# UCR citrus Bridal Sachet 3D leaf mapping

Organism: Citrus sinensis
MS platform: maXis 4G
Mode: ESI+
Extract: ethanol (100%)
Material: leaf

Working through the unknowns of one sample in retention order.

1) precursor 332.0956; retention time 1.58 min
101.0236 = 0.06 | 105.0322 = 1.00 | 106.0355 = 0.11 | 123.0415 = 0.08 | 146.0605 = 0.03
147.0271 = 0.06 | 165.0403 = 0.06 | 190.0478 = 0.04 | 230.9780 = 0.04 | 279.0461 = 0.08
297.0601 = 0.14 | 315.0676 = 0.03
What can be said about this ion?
Likely formula C13H14O9 ([M+NH4]+, ion C13H18NO9+). A better scan would help confirm this. Confidence 0.93.
Ranked candidates for C13H14O9 [M+NH4]+: 2-benzoyloxy-3,4,5-trihydroxyhexanedioic acid, O=C(OC(C(=O)O)C(O)C(O)C(O)C(=O)O)c1ccccc1 45%; O=C(OC(C(O)C(=O)O)C(O)C(O)C(=O)O)c1ccccc1 (in silico) 4%; none of these 51%
Annotated peaks: 101.0236 C4H5O3+; 105.0322 C7H5O+; 147.0271 C5H7O5+ (C8H11NO4 lost); 165.0403 C5H9O6+ (C8H9NO3 lost); 190.0478 C10H8NO3+ (C3H10O6 lost); 279.0461 C13H11O7+ (2 H2O + NH3 lost); 297.0601 C13H13O8+ (H2O + NH3 lost)

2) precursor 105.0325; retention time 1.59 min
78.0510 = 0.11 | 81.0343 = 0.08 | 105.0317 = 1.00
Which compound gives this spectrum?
Ion formula probably C7H5O+. May be an in-source fragment.

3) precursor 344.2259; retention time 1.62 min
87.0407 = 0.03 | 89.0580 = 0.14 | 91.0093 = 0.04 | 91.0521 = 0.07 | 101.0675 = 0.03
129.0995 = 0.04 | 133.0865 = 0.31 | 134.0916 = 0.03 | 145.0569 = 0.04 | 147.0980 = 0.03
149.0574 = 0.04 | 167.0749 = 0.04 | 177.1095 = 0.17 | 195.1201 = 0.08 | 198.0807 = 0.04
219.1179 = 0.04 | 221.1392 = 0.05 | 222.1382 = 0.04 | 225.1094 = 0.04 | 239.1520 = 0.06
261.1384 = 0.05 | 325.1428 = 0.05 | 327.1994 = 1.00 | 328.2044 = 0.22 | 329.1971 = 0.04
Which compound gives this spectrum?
Likely heptaethylene glycol, OCCOCCOCCOCCOCCOCCOCCO (C14H30O8, [M+NH4]+). Class: Organooxygen compounds. Confidence 0.82.
Ranked candidates for C14H30O8 [M+NH4]+: heptaethylene glycol, OCCOCCOCCOCCOCCOCCOCCO 82%; none of these 18%
Annotated peaks: 89.0580 C4H9O2+ (*CCOCCO); 133.0865 C6H13O3+ (*CCOCCOCCO); 177.1095 C8H17O4+ (*CCOCCOCCOCCO); 195.1201 C8H19O5+ (*OCCOCCOCCOCCO); 327.1994 C14H31O8+ (NH3 lost)

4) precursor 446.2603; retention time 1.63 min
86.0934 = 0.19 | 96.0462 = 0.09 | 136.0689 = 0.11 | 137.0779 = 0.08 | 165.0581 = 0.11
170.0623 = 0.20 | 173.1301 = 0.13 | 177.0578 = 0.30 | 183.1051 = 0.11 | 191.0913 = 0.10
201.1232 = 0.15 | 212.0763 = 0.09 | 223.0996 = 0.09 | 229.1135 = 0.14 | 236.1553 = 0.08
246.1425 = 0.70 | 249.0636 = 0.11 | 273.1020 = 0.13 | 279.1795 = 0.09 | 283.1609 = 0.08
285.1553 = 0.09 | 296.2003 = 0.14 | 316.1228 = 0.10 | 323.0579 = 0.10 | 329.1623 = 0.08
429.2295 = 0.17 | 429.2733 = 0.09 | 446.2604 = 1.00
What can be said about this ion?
Ion formula probably C19H36N5O7+. The call may need more than this one scan. Confidence 0.65.
Annotated peaks: 173.1301 C13H17+; 201.1232 C9H17N2O3+; 229.1135 C5H17N4O6+; 246.1425 C10H20N3O4+; 283.1609 C9H23N4O6+ (C10H13NO lost); 285.1553 C12H21N4O4+ (C7H15NO3 lost); 316.1228 C11H18N5O6+ (C8H18O lost); 329.1623 C17H21N4O3+ (C2H15NO4 lost); 429.2295 C19H33N4O7+ (NH3 lost); 446.2604 precursor

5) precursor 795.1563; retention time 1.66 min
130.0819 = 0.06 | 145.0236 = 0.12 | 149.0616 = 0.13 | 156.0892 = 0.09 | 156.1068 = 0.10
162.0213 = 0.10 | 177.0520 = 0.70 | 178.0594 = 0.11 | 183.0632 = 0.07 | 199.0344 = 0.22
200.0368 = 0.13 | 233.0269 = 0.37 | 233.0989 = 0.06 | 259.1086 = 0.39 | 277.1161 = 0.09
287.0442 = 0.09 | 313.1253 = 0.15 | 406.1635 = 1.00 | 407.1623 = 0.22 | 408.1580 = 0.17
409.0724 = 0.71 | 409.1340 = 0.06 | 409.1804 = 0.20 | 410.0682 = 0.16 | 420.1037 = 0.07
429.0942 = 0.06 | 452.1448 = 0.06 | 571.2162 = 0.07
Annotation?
[2M+Na]+ of C16H18O11; best candidate, uncertain: O-Feruloylgalactaric acid, COc1cc(C=CC(=O)OC(C(=O)O)C(O)C(O)C(O)C(=O)O)ccc1O. Another ion of the same compound would help confirm this. Confidence 0.61.
Annotated peaks: 177.0520 C8H10NaO3+; 199.0344 C10H8NaO3+; 277.1161 C17H18NaO2+

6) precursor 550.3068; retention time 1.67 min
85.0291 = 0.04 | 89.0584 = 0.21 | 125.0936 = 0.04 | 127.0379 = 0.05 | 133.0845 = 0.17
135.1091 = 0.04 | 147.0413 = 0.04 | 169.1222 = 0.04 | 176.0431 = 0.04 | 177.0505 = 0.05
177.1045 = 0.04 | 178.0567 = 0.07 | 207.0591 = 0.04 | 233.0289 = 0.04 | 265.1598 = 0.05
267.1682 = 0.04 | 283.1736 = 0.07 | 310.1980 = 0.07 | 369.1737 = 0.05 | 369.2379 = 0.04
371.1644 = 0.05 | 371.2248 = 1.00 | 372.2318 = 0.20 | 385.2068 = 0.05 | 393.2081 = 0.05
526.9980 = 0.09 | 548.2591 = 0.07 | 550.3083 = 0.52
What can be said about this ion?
Likely formula C22H44O14 ([M+NH4]+, ion C22H48NO14+). Class: Organooxygen compounds. A better scan would help confirm this. Confidence 0.87.
Ranked candidates for C22H44O14 [M+NH4]+: OCCOCCOCCOCCOCCOCCOCCOCCOC1OC(CO)C(O)C(O)C1O (in silico) 16%; none of these 84%
Annotated peaks: 89.0584 C4H9O2+; 127.0379 C6H7O3+; 133.0845 C6H13O3+; 233.0289 C8H9O8+; 265.1598 C19H21O+; 283.1736 C12H27O7+; 371.2248 C16H35O9+ (C6H13NO5 lost); 385.2068 C16H33O10+ (C6H15NO4 lost); 550.3083 precursor

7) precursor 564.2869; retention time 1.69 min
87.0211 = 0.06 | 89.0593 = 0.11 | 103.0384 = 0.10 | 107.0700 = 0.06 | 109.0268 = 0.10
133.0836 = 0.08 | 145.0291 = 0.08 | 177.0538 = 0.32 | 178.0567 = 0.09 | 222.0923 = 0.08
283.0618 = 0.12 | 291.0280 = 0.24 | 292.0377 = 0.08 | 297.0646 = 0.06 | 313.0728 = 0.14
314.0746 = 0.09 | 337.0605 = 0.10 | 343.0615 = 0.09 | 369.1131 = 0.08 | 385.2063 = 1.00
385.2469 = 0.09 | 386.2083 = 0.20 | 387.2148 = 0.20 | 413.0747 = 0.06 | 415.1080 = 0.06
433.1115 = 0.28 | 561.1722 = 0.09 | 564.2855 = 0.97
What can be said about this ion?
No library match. Formula: undetermined. Small ions: 103.0384 C4H7O3+, 89.0593 C4H9O2+.

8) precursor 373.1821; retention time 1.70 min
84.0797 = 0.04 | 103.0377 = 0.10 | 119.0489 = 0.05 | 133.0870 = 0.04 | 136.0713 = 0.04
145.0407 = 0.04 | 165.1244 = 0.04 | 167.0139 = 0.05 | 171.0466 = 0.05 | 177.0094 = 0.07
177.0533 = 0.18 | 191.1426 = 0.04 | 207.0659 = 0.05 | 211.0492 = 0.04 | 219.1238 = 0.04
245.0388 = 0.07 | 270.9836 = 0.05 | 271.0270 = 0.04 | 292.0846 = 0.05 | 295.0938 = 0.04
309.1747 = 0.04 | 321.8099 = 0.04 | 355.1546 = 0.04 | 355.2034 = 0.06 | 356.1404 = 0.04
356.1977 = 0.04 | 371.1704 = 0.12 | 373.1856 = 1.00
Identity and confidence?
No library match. Formula: undetermined. Small ions: 103.0377 C4H7O3+, 84.0797 C5H10N+. Often a marker: 84.0797 (lysine or pipecolate immonium); isomers are possible.

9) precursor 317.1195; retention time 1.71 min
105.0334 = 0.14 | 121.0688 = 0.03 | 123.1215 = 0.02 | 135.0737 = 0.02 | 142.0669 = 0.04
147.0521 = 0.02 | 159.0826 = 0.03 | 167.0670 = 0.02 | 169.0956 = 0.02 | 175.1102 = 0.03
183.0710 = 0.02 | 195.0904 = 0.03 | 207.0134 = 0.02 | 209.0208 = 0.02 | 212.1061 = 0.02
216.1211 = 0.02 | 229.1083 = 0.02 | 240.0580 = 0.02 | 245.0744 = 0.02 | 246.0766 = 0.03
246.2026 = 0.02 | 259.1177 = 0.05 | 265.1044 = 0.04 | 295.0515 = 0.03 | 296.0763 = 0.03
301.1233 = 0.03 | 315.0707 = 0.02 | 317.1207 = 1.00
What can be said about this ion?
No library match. Formula: undetermined.

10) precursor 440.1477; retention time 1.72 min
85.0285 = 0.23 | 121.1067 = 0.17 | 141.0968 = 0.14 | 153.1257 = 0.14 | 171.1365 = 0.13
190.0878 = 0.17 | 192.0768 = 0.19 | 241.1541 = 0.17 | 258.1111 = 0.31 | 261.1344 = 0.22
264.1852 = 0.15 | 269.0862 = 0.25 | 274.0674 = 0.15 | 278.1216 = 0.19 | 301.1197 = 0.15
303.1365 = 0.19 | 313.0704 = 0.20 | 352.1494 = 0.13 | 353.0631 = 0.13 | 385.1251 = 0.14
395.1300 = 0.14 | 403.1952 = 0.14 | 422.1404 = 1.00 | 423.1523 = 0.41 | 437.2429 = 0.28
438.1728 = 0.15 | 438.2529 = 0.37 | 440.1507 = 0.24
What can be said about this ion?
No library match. Formula: undetermined. Losses from the precursor: H2O to 422.1404. Small ions: 85.0285 C4H5O2+.

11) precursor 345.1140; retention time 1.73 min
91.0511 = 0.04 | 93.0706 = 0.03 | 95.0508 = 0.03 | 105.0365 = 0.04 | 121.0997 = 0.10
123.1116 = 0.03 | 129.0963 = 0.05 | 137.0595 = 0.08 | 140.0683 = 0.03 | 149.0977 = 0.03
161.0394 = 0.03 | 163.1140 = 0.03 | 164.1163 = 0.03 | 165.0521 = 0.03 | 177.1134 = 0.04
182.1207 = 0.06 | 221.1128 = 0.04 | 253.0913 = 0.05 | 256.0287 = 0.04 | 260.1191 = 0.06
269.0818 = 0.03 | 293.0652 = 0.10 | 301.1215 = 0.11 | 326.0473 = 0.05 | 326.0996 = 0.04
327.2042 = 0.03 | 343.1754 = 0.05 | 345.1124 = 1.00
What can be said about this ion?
Ion formula probably C13H22NaO9+. Another ion of the same compound would help confirm this.

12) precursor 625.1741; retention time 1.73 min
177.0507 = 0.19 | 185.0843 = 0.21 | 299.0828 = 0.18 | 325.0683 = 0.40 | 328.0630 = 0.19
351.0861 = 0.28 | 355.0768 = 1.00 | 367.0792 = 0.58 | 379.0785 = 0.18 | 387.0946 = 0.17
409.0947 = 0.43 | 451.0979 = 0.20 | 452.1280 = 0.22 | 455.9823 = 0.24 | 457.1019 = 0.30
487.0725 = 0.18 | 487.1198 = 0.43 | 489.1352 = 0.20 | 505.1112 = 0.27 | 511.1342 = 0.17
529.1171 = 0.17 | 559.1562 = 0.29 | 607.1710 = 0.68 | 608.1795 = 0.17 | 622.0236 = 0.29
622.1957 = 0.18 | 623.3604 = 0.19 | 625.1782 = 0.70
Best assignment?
Ion formula probably C28H33O16+. Confidence 0.82.
Annotated peaks: 325.0683 C18H13O6+; 351.0861 C20H15O6+; 355.0768 C19H15O7+; 367.0792 C20H15O7+; 387.0946 C16H19O11+; 409.0947 C15H21O13+; 487.0725 C19H19O15+ (C9H14O lost); 487.1198 C24H23O11+ (C4H10O5 lost); 489.1352 C24H25O11+ (C4H8O5 lost); 505.1112 C27H21O10+ (CH12O6 lost); 529.1171 C22H25O15+ (C6H8O lost); 625.1782 precursor

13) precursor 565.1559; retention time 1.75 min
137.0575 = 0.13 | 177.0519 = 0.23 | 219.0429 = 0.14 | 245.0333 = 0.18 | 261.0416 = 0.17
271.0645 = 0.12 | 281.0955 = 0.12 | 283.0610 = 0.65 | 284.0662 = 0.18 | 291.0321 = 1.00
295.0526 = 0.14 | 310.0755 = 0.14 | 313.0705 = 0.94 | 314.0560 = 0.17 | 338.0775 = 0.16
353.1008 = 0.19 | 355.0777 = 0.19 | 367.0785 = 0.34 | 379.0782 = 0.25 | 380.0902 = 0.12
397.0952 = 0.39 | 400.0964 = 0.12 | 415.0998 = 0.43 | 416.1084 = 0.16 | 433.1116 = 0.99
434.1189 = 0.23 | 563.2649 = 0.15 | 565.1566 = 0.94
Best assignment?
Likely formula C26H28O14 ([M+H]+, ion C26H29O14+). Confidence 0.99.
Ranked candidates for C26H28O14 [M+H]+: O=c1cc(-c2ccc(O)cc2)oc2c(C3OC(CO)C(O)C(O)C3OC3OC(CO)C(O)C3O)c(O)cc(O)c12 8%; 8-C-Glucopyranosylgenistein 6''-O-apioside, O=c1c(-c2ccc(O)cc2)coc2c(C3OC(COC4OCC(O)(CO)C4O)C(O)C(O)C3O)c(O)cc(O)c12 6%; Ficuflavoside, O=c1cc(-c2ccc(O)cc2)oc2c(C3OC(CO)C(O)C(O)C3OC3OCC(O)(CO)C3O)c(O)cc(O)c12 4%; none of these 82%
Annotated peaks: 137.0575 C8H9O2+; 261.0416 C6H13O11+; 271.0645 C8H15O10+; 281.0955 C21H13O+; 283.0610 C16H11O5+; 291.0321 C10H11O10+; 313.0705 C17H13O6+; 353.1008 C20H17O6+; 355.0777 C19H15O7+; 367.0785 C20H15O7+ (C6H14O7 lost); 397.0952 C14H21O13+ (C12H8O lost); 415.0998 C21H19O9+ (C5H10O5 lost); 433.1116 C21H21O10+ (C5H8O4 lost); 565.1566 precursor

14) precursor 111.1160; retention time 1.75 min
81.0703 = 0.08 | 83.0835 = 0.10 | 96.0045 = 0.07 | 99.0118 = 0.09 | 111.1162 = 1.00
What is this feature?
Ion formula probably C8H15+. A better scan would help confirm this. Confidence 0.88.
Annotated peaks: 81.0703 C6H9+ (C2H6 lost); 83.0835 C6H11+ (C2H4 lost); 111.1162 precursor

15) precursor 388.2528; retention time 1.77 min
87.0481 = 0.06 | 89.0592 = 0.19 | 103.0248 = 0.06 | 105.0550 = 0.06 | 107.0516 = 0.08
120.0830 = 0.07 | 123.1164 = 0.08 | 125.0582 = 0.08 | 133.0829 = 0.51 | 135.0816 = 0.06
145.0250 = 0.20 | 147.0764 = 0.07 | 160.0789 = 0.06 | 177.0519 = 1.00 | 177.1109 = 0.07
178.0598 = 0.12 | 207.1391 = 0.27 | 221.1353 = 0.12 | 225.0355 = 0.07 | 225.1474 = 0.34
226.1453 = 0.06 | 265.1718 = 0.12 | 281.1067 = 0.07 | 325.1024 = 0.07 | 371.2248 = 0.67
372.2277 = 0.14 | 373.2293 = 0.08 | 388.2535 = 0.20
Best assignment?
Ion formula probably C16H38NO9+. Another ion of the same compound would help confirm this.

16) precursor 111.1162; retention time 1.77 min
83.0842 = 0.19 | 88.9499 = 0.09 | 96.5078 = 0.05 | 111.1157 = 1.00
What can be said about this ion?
Ion formula C8H15+; adduct and structure open. Confidence 0.98.
Annotated peaks: 83.0842 C6H11+ (C2H4 lost); 111.1157 precursor

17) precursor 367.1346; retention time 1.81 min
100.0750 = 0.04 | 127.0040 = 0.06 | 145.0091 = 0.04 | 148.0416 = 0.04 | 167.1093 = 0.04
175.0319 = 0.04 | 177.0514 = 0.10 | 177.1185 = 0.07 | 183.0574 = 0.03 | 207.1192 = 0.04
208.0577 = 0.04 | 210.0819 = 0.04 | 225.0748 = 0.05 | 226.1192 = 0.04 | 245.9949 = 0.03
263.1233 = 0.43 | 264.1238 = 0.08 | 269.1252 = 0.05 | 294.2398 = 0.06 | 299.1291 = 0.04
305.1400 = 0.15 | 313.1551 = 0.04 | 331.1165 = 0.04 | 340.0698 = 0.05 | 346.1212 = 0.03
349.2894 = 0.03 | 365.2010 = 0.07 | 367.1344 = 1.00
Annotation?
Ion formula C16H24NaO8+; adduct and structure open. A better scan would help confirm this.

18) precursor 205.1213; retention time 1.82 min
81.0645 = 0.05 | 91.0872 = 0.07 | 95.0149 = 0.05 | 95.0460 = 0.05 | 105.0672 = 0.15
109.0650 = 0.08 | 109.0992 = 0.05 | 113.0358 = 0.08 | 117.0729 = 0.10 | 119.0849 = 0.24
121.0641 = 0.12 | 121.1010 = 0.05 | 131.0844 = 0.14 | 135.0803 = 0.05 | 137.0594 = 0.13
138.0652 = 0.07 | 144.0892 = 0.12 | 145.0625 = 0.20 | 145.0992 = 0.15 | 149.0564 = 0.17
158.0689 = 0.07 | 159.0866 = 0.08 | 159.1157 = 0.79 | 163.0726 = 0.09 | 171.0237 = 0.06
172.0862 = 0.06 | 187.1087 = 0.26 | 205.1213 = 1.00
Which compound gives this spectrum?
Ion formula C13H17O2+; adduct and structure open. A better scan would help confirm this. Confidence 0.98.
Annotated peaks: 109.0650 C7H9O+ (C6H8O lost); 109.0992 C8H13+ (C5H4O2 lost); 119.0849 C9H11+ (C4H6O2 lost); 121.0641 C8H9O+ (C5H8O lost); 121.1010 C9H13+ (C4H4O2 lost); 131.0844 C10H11+ (C3H6O2 lost); 135.0803 C9H11O+ (C4H6O lost); 137.0594 C8H9O2+ (C5H8 lost); 145.0625 C10H9O+ (C3H8O lost); 145.0992 C11H13+ (C2H4O2 lost); 159.1157 C12H15+ (CH2O2 lost); 205.1213 precursor

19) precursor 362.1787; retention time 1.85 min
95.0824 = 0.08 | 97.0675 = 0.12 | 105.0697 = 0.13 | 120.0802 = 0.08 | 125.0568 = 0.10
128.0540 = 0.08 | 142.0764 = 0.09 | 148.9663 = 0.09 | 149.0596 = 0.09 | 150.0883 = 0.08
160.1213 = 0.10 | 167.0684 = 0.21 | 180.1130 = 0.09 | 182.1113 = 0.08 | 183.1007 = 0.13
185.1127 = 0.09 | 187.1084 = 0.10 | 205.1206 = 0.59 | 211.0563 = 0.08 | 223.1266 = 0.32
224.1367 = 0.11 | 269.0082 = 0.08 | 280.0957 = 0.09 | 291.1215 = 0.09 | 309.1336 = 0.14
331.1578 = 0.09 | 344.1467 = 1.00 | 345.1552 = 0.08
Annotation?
Likely formula C16H24O8 ([M+NH4]+, ion C16H28NO8+). A better scan would help confirm this. Confidence 0.81.
Annotated peaks: 105.0697 C8H9+; 149.0596 C9H9O2+; 167.0684 C9H11O3+ (C7H17NO5 lost); 183.1007 C10H15O3+ (C6H13NO5 lost); 205.1206 C13H17O2+ (C3H11NO6 lost); 291.1215 C16H19O5+ (H9NO3 lost); 309.1336 C16H21O6+ (2 H2O + NH3 lost); 345.1552 C16H25O8+ (NH3 lost)
